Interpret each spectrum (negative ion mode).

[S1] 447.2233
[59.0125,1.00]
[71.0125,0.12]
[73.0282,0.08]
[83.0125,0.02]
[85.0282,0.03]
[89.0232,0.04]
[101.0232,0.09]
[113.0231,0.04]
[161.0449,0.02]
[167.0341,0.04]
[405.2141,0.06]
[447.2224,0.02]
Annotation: Best ion formula, uncertain: C21H35O10-. This spectrum alone may not be enough to confirm it. Energy setting: 27.5.

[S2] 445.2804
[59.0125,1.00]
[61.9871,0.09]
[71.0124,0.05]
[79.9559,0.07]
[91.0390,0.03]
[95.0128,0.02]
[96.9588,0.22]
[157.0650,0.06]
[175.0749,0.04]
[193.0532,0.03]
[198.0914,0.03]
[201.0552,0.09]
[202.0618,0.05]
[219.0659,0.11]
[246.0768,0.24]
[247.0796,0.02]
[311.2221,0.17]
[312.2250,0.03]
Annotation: Best ion formula, uncertain: C23H41O8-. Energy setting: 27.5.

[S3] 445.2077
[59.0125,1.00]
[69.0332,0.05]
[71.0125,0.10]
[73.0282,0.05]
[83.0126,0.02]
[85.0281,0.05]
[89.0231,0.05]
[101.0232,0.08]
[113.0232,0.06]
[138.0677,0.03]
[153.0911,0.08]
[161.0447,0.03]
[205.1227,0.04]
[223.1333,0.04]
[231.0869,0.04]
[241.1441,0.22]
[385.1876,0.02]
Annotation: Likely formula C21H34O10 ([M-H]-, ion C21H33O10-). Energy setting: 27.5.

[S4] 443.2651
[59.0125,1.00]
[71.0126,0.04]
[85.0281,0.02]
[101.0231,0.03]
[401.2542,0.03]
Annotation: Best ion formula, uncertain: C23H39O8-. This spectrum alone may not be enough to confirm it. Energy setting: 27.5.

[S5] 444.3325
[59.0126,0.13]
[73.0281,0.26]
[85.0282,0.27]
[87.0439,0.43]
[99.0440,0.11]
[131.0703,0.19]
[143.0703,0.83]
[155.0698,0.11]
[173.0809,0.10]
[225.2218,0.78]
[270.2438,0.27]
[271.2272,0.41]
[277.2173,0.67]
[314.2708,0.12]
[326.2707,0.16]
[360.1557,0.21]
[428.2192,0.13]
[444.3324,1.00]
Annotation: Best ion formula, uncertain: C24H46NO6-. Energy setting: 27.5.

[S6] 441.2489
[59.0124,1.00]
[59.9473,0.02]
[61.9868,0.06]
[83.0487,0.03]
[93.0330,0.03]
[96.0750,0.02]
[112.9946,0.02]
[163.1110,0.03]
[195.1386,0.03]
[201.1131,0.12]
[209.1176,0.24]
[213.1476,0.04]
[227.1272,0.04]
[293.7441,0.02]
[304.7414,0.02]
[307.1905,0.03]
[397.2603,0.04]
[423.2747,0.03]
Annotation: Best ion formula, uncertain: C23H37O8-. Energy setting: 27.5.

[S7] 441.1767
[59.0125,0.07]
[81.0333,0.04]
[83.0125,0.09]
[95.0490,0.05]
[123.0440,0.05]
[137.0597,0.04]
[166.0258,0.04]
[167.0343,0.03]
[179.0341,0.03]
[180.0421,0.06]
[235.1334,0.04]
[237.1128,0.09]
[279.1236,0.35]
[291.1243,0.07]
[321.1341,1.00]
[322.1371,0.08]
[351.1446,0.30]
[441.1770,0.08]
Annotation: Likely formula C21H30O10 ([M-H]-, ion C21H29O10-). Energy setting: 27.5.
Peak assignments: 441.1770 precursor | 351.1446 C18H23O7- | 321.1341 C17H21O6- | 291.1243 C16H19O5- | 279.1236 C15H19O5- | 237.1128 C13H17O4- | 235.1334 C14H19O3-

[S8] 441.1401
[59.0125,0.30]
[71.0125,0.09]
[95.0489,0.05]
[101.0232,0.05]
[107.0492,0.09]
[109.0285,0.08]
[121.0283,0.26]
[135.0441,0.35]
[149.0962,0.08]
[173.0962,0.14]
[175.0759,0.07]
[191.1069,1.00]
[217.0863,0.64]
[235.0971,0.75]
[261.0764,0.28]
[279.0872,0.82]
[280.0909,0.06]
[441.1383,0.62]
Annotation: Likely formula C20H26O11 ([M-H]-, ion C20H25O11-). Energy setting: 27.5.
Peak assignments: 441.1383 precursor | 279.0872 C14H15O6- | 261.0764 C14H13O5- | 235.0971 C13H15O4- | 217.0863 C13H13O3- | 175.0759 C11H11O2-

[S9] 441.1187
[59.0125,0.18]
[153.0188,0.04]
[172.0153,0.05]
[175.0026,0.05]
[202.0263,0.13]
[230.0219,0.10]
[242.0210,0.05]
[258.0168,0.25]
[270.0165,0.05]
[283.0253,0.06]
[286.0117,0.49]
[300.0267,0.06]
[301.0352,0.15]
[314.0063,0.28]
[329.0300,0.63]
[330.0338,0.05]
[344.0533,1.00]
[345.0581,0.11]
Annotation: Best ion formula, uncertain: C23H21O9-. Energy setting: 27.5.
Peak assignments: 344.0533 C17H12O8-• | 329.0300 C16H9O8- | 301.0352 C15H9O7- | 153.0188 C7H5O4-

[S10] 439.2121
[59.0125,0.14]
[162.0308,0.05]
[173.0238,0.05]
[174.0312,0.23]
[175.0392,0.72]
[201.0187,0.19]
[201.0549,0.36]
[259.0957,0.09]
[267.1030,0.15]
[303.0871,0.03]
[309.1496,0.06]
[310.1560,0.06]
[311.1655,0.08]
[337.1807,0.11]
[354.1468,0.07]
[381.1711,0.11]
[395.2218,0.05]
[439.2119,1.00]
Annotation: The ion is C26H31O6-. Energy setting: 27.5.

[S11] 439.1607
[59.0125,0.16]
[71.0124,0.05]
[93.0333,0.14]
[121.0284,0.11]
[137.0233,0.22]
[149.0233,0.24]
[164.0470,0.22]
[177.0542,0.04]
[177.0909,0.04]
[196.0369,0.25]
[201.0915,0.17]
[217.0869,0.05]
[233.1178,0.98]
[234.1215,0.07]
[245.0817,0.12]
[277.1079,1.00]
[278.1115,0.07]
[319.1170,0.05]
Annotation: Likely formula C21H28O10 ([M-H]-, ion C21H27O10-). Energy setting: 27.5.
Peak assignments: 277.1079 C15H17O5- | 245.0817 C14H13O4- | 233.1178 C14H17O3- | 217.0869 C13H13O3- | 201.0915 C13H13O2-

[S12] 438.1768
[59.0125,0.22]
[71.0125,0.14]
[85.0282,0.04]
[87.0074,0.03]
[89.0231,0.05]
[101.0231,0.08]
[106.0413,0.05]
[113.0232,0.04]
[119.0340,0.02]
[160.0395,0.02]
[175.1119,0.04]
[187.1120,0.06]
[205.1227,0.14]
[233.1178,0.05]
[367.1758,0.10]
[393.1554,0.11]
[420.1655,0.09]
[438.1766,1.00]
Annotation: Precursor loses CH3NO to 393.1554. Fragments with one fitting formula: 106.0413 C5H4N3-. No confident formula. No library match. Energy setting: 27.5.

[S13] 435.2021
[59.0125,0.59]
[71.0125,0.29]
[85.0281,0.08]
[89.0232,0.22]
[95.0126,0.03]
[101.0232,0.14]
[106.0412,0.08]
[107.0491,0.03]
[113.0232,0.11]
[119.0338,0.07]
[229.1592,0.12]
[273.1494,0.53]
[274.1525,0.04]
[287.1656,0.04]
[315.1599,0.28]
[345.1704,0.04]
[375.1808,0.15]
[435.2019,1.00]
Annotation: The ion is C23H31O8-. Energy setting: 27.5.

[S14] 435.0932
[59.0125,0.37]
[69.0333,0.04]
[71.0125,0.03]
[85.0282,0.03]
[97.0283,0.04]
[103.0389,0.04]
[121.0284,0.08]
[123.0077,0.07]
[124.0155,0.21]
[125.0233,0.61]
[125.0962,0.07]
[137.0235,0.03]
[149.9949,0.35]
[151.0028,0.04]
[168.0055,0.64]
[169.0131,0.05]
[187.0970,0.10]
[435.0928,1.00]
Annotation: Best ion formula, uncertain: C20H19O11-. This spectrum alone may not be enough to confirm it. Energy setting: 27.5.

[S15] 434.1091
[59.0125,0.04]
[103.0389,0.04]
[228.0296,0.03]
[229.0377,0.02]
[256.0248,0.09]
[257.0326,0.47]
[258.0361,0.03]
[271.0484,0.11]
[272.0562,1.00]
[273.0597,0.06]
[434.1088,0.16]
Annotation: Likely formula C20H21NO10 ([M-H]-, ion C20H20NO10-). Energy setting: 27.5.
Peak assignments: 434.1088 precursor | 272.0562 C14H10NO5- | 271.0484 C14H9NO5-• | 257.0326 C13H7NO5-•

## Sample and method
Source given for the study: Citrus trifoliata
Mass spectrometer: Q Exactive
Data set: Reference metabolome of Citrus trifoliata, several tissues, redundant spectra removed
